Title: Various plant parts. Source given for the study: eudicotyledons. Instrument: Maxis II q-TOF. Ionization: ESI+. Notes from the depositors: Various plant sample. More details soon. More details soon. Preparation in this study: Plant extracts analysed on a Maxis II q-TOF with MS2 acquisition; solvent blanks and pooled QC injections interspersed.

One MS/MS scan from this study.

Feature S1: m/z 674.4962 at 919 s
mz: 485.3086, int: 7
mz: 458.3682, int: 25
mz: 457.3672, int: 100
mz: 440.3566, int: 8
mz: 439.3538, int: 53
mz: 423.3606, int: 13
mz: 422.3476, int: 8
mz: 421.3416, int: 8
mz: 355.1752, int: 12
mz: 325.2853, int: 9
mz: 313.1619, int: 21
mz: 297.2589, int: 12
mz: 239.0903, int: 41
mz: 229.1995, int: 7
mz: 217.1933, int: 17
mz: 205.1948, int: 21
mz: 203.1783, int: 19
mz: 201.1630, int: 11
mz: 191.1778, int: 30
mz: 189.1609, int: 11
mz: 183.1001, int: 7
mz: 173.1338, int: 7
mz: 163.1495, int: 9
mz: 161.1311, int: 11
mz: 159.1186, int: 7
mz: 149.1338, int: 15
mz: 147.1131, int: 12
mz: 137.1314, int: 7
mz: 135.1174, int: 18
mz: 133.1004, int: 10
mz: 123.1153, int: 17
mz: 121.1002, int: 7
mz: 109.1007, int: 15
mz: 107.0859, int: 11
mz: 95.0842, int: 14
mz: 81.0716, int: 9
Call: By mass alone: 107.0859 C8H11+, 81.0716 C6H9+.
